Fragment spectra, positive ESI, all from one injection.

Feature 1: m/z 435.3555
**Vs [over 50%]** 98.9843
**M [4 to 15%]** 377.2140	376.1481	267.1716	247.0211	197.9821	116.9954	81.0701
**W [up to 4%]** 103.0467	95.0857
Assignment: Tentatively 2-amino-6-(octadecanoylamino)hexanoic acid, CCCCCCCCCCCCCCCCCC(=O)NCCCCC(N)C(=O)O or a related isomer (C24H48N2O3, [M+Na]+). A better scan would help confirm this. Confidence 0.64. It comes off at 466 s.
Candidates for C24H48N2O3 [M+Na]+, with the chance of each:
- 2-amino-6-(octadecanoylamino)hexanoic acid, CCCCCCCCCCCCCCCCCC(=O)NCCCCC(N)C(=O)O (64%)
- not listed (36%)
Peak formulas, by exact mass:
- m/z 81.0701 C6H9+

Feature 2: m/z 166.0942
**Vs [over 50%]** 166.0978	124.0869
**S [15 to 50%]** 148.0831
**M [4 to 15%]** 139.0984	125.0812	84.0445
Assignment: Mass differences fit H2O to 148.0831. By mass alone: 125.0812 C5H9N4+, 84.0445 C4H6NO+. It comes off at 467 s.

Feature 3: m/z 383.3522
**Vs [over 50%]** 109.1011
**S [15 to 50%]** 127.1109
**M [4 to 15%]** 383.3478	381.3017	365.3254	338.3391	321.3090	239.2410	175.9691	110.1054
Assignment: Ion formula C24H47O3+; adduct and structure open. A better scan would help confirm this. Confidence 0.95. It comes off at 468 s.
Peak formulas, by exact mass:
- m/z 383.3478 C24H47O3+ precursor
- m/z 127.1109 C8H15O+
- m/z 109.1011 C8H13+

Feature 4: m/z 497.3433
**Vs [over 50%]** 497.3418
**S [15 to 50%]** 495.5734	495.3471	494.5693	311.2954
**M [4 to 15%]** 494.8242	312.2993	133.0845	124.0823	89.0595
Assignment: Tentative composition C26H50NaO7+. Another ion of the same compound would help confirm this. It comes off at 471 s.

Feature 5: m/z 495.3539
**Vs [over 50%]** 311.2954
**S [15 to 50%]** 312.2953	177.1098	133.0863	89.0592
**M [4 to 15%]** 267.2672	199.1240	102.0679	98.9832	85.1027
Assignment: Tentative composition C24H52N2O6P+. A better scan would help confirm this. Confidence 0.78. It comes off at 472 s.
Peak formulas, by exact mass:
- m/z 311.2954 C20H39O2+
- m/z 267.2672 C18H35O+
- m/z 98.9832 H4O4P+

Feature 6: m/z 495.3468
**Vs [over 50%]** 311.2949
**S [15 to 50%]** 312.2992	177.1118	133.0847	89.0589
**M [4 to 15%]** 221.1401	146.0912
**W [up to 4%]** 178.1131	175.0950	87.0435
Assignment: Tentative composition C30H48NaO4+. Another ion of the same compound would help confirm this. Confidence 0.70. It comes off at 473 s.
Peak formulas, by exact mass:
- m/z 311.2949 C20H39O2+

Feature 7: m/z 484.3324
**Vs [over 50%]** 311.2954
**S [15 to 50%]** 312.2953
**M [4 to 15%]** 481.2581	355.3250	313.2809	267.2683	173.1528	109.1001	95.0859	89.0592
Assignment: By mass alone: 109.1001 C8H13+, 95.0859 C7H11+, 89.0592 C4H9O2+. It comes off at 474 s.

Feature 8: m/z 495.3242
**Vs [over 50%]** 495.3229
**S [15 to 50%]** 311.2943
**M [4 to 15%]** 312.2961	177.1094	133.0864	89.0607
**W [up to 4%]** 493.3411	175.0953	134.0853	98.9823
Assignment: By mass alone: 133.0864 C6H13O3+. Often a marker: 133.0864 (polyethylene glycol unit); isomers are possible. It comes off at 474 s.

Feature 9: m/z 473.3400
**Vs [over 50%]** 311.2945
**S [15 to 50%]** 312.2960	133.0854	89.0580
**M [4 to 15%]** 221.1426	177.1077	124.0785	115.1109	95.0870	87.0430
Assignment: Tentative composition C31H46NaO2+. A better scan would help confirm this. It comes off at 475 s.

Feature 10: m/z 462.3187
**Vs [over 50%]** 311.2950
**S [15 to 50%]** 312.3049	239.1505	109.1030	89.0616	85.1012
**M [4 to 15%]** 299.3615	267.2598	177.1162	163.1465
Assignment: Tentative composition C27H44NO5+. A better scan would help confirm this. Confidence 0.81. It comes off at 475 s.
Peak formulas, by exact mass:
- m/z 311.2950 C20H39O2+
- m/z 239.1505 C13H21NO3+•
- m/z 85.1012 C6H13+

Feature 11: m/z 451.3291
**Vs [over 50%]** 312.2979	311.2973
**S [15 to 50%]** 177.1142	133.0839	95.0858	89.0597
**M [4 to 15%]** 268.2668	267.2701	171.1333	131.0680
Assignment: By mass alone: 95.0858 C7H11+, 89.0597 C4H9O2+. Often a marker: 89.0597 (polyethylene glycol unit); isomers are possible. It comes off at 475 s.

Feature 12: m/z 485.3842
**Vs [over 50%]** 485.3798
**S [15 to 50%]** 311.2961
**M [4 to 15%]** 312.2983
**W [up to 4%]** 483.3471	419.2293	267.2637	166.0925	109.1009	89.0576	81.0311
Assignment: Tentative composition C28H53O6+. A better scan would help confirm this. It comes off at 475 s.

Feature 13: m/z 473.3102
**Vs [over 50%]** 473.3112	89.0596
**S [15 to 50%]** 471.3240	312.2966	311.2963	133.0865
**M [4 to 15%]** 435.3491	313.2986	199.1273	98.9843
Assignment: Tentative composition C25H45O8+. It comes off at 475 s.

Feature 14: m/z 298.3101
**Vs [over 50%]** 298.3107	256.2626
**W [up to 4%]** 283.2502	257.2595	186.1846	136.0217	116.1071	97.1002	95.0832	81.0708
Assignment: Tentatively N-ethylheptadecanamide, CCCCCCCCCCCCCCCCC(=O)NCC or a related isomer (C19H39NO, [M+H]+). A better scan would help confirm this. Confidence 0.50. It comes off at 476 s.
Peak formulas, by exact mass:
- m/z 298.3107 C19H40NO+ precursor
- m/z 256.2626 C16H34NO+ (C3H6 lost)
- m/z 186.1846 C11H24NO+
- m/z 97.1002 C7H13+

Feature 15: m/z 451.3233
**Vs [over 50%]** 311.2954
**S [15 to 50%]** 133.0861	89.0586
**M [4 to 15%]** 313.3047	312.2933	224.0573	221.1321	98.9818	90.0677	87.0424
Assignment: By mass alone: 133.0861 C6H13O3+, 89.0586 C4H9O2+. Often a marker: 133.0861 (polyethylene glycol unit), 89.0586 (polyethylene glycol unit); isomers are possible. It comes off at 477 s.

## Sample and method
Organism or sample type: Homo sapiens
Mass spectrometer: maXis impact HD
Preparation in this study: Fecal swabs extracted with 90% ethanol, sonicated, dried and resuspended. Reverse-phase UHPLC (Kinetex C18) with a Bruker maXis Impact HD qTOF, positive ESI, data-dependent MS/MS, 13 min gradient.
Extract: 90% ethanol-water
Material: stool (fecal swab)
Method: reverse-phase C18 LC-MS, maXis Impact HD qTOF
Title: American Gut Phase 1 - Metabolomics
